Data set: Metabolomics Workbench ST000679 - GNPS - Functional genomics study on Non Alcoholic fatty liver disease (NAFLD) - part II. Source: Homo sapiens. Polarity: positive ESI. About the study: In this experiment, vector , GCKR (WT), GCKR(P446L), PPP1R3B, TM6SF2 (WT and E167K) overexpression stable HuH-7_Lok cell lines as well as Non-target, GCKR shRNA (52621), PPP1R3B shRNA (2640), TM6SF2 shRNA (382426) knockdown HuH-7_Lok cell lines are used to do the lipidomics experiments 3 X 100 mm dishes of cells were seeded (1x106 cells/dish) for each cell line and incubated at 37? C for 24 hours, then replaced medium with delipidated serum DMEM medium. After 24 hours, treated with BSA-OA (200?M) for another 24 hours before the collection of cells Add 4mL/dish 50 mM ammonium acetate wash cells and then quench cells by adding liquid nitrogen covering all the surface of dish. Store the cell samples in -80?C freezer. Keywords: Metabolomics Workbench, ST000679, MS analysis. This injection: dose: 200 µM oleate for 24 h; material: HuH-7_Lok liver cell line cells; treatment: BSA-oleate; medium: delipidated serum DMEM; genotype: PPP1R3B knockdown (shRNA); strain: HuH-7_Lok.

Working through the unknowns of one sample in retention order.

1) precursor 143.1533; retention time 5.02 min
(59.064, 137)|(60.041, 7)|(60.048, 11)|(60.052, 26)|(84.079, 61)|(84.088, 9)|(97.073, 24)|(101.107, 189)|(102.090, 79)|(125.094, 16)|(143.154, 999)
Losses from the precursor: C3H6 to 101.107, C3H9N to 84.079. Small ions: 101.107 C5H13N2+. No confident formula. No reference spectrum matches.

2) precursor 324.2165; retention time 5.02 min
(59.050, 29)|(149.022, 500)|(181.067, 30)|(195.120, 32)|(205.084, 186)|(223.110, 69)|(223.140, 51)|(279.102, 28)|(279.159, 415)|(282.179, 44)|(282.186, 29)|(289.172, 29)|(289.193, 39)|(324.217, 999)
Ion formula probably C18H30NO4+. A better scan would help confirm this.

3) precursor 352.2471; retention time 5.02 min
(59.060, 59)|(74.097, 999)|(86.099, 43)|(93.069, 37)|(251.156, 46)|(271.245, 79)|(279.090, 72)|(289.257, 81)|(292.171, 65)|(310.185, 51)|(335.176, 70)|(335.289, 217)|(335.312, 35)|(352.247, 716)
Small ions: 74.097 C4H12N+, 59.060 C2H7N2+. No confident formula. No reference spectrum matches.

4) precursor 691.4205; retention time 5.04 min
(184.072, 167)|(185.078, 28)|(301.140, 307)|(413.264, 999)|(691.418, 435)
Ion formula probably C40H60NaO8+. A better scan would help confirm this. Confidence 0.71.
Annotated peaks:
184.072 = C9H12O4+•
301.140 = C16H22NaO4+
413.264 = C24H38NaO4+
691.418 = precursor

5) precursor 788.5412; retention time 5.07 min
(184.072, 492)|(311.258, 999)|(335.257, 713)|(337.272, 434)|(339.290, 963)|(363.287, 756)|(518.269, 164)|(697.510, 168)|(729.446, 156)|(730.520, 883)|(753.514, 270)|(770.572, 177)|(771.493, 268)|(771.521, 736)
Likely formula C42H78NO10P ([M+H]+, ion C42H79NO10P+). A better scan would help confirm this. Confidence 0.82.
Annotated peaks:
184.072 = C9H12O4+•
311.258 = C19H35O3+
335.257 = C21H35O3+
337.272 = C21H37O3+
339.290 = C21H39O3+
363.287 = C23H39O3+
771.521 = C42H76O10P+

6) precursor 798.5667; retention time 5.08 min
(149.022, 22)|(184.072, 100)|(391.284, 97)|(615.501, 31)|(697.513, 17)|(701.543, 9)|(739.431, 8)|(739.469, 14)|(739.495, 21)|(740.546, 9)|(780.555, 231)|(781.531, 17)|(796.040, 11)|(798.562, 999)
Likely formula C44H80NO9P ([M+H]+, ion C44H81NO9P+). Confidence 0.87.
Annotated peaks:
149.022 = C8H5O3+
184.072 = C5H15NO4P+
391.284 = C24H39O4+
697.513 = C40H74O7P+
780.555 = C44H79NO8P+
798.562 = precursor

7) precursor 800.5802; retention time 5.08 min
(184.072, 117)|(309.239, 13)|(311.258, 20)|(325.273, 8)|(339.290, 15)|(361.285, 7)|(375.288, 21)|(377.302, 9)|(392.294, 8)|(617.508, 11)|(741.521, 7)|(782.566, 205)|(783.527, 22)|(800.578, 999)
Likely the lipid PC 36:3;O (C44H82NO9P, [M+H]+). Confidence 0.78.
Annotated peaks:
184.072 = C5H15NO4P+
311.258 = C19H35O3+
339.290 = C21H39O3+
375.288 = C24H39O3+
377.302 = C24H41O3+
782.566 = C44H81NO8P+
800.578 = precursor

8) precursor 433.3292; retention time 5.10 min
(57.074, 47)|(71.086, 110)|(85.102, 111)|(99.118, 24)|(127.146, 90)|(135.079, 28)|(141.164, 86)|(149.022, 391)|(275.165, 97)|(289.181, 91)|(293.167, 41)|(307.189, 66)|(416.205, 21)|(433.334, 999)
Likely formula C27H44O4 ([M+H]+, ion C27H45O4+). Confidence 0.99.
Annotated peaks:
71.086 = C5H11+
85.102 = C6H13+
141.164 = C10H21+
149.022 = C8H5O3+
275.165 = C17H23O3+
289.181 = C18H25O3+
307.189 = C18H27O4+
433.334 = precursor
Chance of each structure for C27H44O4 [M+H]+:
0.30 2-O-decyl 1-O-nonyl benzene-1,2-dicarboxylate, CCCCCCCCCCOC(=O)c1ccccc1C(=O)OCCCCCCCCC
0.03 CC(C)CCCCCCCOC(=O)c1ccccc1C(=O)OCCCCCCC(C)C
0.03 CC(CCCOC(=O)c1ccccc1C(=O)OCCC(C)CC(C)(C)C)CC(C)(C)C (in silico)
0.64 not listed

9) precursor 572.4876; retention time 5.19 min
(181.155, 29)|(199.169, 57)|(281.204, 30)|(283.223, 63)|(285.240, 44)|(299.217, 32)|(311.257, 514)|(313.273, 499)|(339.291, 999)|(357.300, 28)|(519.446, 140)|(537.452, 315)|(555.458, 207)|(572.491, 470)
Ion formula probably C33H66NO6+.
Annotated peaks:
199.169 = C12H23O2+
285.240 = C17H33O3+
311.257 = C19H35O3+
313.273 = C19H37O3+
339.291 = C21H39O3+
537.452 = C33H61O5+
555.458 = C33H63O6+
572.491 = precursor

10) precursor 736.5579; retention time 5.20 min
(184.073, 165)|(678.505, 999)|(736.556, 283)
Ion formula probably C44H71N7NaO+. A better scan would help confirm this. Confidence 0.77.
Annotated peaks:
184.073 = C10H11NNaO+
678.505 = C42H65N5NaO+
736.556 = precursor

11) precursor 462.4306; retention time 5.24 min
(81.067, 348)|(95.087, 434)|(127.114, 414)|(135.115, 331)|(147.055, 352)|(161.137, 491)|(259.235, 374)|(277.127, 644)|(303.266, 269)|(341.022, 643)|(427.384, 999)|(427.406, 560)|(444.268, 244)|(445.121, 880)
Small ions: 95.087 C7H11+. No confident formula. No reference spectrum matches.

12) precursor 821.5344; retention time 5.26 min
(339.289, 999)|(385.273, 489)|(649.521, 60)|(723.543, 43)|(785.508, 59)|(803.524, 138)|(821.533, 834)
Ion formula probably C46H78O10P+.
Annotated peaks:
339.289 = C21H39O3+
785.508 = C46H74O8P+
803.524 = C46H76O9P+
821.533 = precursor

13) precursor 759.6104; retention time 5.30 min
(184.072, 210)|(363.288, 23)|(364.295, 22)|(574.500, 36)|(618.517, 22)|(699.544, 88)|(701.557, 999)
Candidate ion formulas, none certain: C42H83N2O9+, score 0.12. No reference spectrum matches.

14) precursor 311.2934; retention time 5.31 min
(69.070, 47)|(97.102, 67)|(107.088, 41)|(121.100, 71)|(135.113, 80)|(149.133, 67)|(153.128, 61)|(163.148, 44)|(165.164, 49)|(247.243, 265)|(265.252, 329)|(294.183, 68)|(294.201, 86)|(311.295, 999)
Likely the lipid FA 18:1 ethyl ester (C20H38O2, [M+H]+). Confidence 0.76.
Annotated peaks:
69.070 = C5H9+
121.100 = C9H13+
149.133 = C11H17+
153.128 = C10H17O+
163.148 = C12H19+
165.164 = C12H21+
247.243 = C18H31+
265.252 = C18H33O+
311.295 = precursor

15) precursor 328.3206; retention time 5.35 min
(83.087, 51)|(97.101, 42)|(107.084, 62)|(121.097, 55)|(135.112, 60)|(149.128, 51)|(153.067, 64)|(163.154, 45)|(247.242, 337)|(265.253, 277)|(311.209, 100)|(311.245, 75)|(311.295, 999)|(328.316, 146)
Ion formula probably C20H42NO2+. Another ion of the same compound would help confirm this. Confidence 0.82.
Annotated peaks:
97.101 = C7H13+
107.084 = C8H11+
247.242 = C18H31+
265.253 = C18H33O+
311.295 = C20H39O2+

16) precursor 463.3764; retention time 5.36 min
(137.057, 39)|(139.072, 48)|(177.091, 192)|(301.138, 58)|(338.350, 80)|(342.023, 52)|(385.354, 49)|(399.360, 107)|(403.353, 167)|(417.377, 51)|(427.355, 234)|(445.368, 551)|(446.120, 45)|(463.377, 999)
Ion formula probably C29H51O4+. A better scan would help confirm this. Confidence 0.73.
Annotated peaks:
177.091 = C11H13O2+
399.360 = C28H47O+
427.355 = C29H47O2+
445.368 = C29H49O3+
463.377 = precursor
Chance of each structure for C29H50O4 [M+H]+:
0.13 Alpha-Tocospiro A, CC(=O)C1(O)C(C)=C(C)C(=O)C12CCC(C)(CCCC(C)CCCC(C)CCCC(C)C)O2
0.10 CC(=O)C12OC(C)(CCCC(C)CCCC(C)CCCC(C)C)CCC1(O)C(=O)C(C)=C2C
0.06 CC1=C(C)C(=O)C2(CCC(C)(O)CCCC(C)CCCC(C)CCCC(C)C)OC2(C)C1=O
0.71 not listed

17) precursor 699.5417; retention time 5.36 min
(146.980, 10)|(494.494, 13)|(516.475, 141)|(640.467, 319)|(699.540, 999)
Likely formula C37H77N2O6P ([M+Na]+, ion C37H77N2NaO6P+). Confidence 0.96.
Annotated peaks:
494.494 = C32H64NO2+
640.467 = C34H68NNaO6P+
699.540 = precursor

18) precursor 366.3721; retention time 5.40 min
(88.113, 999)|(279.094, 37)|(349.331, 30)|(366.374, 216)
Ion formula probably C24H48NO+. Confidence 0.66.
Annotated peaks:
88.113 = C5H14N+
366.374 = precursor
Chance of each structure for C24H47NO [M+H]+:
0.22 N-pentylnonadec-9-enamide, CCCCCCCCCC=CCCCCCCCC(=O)NCCCCC
0.78 not listed

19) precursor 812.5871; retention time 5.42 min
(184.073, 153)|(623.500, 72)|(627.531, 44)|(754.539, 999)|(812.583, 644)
Ion formula probably C45H83NO9P+. A better scan would help confirm this. Confidence 0.70.
Annotated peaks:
184.073 = C5H15NO4P+
623.500 = C34H72O7P+
627.531 = C41H71O4+
754.539 = C42H77NO8P+
812.583 = precursor

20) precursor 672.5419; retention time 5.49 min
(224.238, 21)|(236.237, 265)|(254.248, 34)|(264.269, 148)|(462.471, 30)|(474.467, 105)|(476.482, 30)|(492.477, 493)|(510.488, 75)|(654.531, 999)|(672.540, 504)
Likely the lipid HexCer 32:1;O2 (C38H73NO8, [M+H]+). Confidence 0.78.
Annotated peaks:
236.237 = C16H30N+
264.269 = C18H34N+
474.467 = C32H60NO+
492.477 = C32H62NO2+
510.488 = C32H64NO3+
654.531 = C38H72NO7+
672.540 = precursor

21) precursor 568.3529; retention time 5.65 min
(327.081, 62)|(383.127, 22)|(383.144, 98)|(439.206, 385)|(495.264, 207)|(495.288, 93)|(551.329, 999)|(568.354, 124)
Likely formula C34H47O4P ([M+NH4]+, ion C34H51NO4P+). Confidence 0.90.
Annotated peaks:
495.264 = C30H40O4P+
551.329 = C34H48O4P+
568.354 = precursor
Chance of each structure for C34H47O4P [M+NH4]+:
0.22 bis(2,4-ditert-butylphenyl) phenyl phosphate, CC(C)(C)c1ccc(OP(=O)(Oc2ccccc2)Oc2ccc(C(C)(C)C)cc2C(C)(C)C)c(C(C)(C)C)c1
0.12 CC(C)(C)c1ccc(OP(=O)(Oc2ccc(C(C)(C)C)cc2)Oc2ccc(C(C)(C)C)cc2C(C)(C)C)cc1 (in silico)
0.66 not listed

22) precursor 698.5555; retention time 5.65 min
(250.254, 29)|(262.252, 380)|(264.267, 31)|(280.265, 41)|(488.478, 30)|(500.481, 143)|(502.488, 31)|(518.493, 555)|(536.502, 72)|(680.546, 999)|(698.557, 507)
Tentatively the lipid HexCer 34:2;O2 (C40H75NO8, [M+H]+). Confidence 0.52.
Annotated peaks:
262.252 = C18H32N+
500.481 = C34H62NO+
518.493 = C34H64NO2+
536.502 = C34H66NO3+
680.546 = C40H74NO7+
698.557 = precursor

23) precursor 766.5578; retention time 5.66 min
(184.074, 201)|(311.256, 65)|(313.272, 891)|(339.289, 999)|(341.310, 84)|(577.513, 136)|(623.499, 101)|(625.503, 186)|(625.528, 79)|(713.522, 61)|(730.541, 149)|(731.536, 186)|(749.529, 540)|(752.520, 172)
Ion formula probably C40H81NO10P+. A better scan would help confirm this. Confidence 0.88.
Annotated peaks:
184.074 = C5H15NO4P+
311.256 = C19H35O3+
313.272 = C19H37O3+
339.289 = C21H39O3+
623.499 = C34H72O7P+
625.503 = C37H69O7+
625.528 = C38H74O4P+
730.541 = C40H77NO8P+
749.529 = C40H78O10P+

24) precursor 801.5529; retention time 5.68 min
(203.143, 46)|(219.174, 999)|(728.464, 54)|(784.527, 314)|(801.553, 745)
Tentatively Irganox 3114, CC(C)(C)c1cc(Cn2c(=O)n(Cc3cc(C(C)(C)C)c(O)c(C(C)(C)C)c3)c(=O)n(Cc3cc(C(C)(C)C)c(O)c(C(C)(C)C)c3)c2=O)cc(C(C)(C)C)c1O (C48H69N3O6, [M+NH4]+). Likely class: Benzene and substituted derivatives. Confidence 0.66.
Annotated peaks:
203.143 = C14H19O+
219.174 = C15H23O+
728.464 = C44H62N3O6+
784.527 = C48H70N3O6+
801.553 = precursor
Chance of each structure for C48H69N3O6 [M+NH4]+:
0.66 Irganox 3114, CC(C)(C)c1cc(Cn2c(=O)n(Cc3cc(C(C)(C)C)c(O)c(C(C)(C)C)c3)c(=O)n(Cc3cc(C(C)(C)C)c(O)c(C(C)(C)C)c3)c2=O)cc(C(C)(C)C)c1O
0.34 not listed

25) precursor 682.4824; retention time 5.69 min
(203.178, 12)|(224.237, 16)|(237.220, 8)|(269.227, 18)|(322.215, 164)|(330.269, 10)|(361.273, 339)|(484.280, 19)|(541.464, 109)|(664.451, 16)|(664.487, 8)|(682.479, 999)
Ion formula probably C38H69NO7P+.
Annotated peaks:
224.237 = C15H30N+
269.227 = C20H29+
361.273 = C23H37O3+
484.280 = C25H43NO6P+
541.464 = C36H61O3+
682.479 = precursor

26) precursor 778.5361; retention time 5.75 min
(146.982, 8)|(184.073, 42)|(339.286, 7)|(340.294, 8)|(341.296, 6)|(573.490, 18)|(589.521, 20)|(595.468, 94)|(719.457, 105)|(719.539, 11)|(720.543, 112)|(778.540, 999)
Ion formula probably C44H77NO8P+.

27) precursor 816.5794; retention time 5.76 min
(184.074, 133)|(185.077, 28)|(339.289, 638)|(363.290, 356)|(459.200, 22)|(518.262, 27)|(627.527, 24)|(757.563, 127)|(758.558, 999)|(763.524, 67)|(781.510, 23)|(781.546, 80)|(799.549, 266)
The ion is C44H83NO10P+. Likely class: Glycerophospholipids. Confidence 0.98.
Annotated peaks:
184.074 = C5H15NO4P+
339.289 = C21H39O3+
363.290 = C23H39O3+
757.563 = C42H80NO8P+•
763.524 = C44H76O8P+
799.549 = C44H80O10P+

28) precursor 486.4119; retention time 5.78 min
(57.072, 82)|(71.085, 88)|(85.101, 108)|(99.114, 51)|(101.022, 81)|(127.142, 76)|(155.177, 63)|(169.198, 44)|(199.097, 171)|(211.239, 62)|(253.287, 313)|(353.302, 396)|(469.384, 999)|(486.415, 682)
Losses from the precursor: NH3 to 469.384. Small ions: 85.101 C6H13+, 71.085 C5H11+. No confident formula. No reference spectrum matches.

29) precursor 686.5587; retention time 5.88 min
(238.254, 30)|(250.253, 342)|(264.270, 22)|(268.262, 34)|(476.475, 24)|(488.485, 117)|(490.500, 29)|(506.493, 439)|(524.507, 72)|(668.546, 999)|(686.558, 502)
Tentatively the lipid HexCer 33:1;O2 (C39H75NO8, [M+H]+). Confidence 0.57.
Annotated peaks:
250.253 = C17H32N+
488.485 = C33H62NO+
506.493 = C33H64NO2+
524.507 = C33H66NO3+
668.546 = C39H74NO7+
686.558 = precursor
